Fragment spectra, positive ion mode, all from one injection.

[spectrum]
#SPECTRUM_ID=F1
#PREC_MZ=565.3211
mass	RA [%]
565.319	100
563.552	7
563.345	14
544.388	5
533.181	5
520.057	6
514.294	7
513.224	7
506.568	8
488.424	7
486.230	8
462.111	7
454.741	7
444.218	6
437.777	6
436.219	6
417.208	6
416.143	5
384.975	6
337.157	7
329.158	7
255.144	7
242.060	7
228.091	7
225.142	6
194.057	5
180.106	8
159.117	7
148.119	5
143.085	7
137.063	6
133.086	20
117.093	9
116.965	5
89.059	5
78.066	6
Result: By mass alone: 159.117 C12H15+, 143.085 C11H11+, 133.086 C6H13O3+, 89.059 C4H9O2+. Commonly read as 133.086 (polyethylene glycol unit), 89.059 (polyethylene glycol unit), though other structures fit. Elutes at 251 s.

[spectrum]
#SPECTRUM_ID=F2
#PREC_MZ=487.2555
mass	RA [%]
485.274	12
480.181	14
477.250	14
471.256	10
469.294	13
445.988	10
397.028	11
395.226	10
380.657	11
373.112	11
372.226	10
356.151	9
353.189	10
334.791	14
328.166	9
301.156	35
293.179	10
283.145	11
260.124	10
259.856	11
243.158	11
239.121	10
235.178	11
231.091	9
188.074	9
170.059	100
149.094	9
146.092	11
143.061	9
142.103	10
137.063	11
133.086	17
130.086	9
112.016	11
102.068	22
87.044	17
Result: By mass alone: 133.086 C6H13O3+, 87.044 C4H7O2+. Commonly read as 133.086 (polyethylene glycol unit), though other structures fit. Elutes at 260 s.

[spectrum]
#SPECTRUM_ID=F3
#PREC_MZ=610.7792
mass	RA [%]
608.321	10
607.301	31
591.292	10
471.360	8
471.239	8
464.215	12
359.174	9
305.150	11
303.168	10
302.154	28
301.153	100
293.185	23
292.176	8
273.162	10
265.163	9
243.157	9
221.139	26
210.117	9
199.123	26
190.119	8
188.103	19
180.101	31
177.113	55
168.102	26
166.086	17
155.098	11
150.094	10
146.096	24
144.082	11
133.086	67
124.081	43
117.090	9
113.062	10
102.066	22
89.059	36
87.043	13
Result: By mass alone: 168.102 C9H14NO2+, 146.096 C10H12N+, 133.086 C6H13O3+, 102.066 C3H8N3O+, 89.059 C4H9O2+. Commonly read as 133.086 (polyethylene glycol unit), 89.059 (polyethylene glycol unit), though other structures fit. Elutes at 268 s.

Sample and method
Source: Homo sapiens
Mass spectrometer: maXis
Study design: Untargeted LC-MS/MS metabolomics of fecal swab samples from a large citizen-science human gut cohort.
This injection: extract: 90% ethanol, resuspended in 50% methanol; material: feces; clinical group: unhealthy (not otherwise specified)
Project: AmericanGut3K dataset
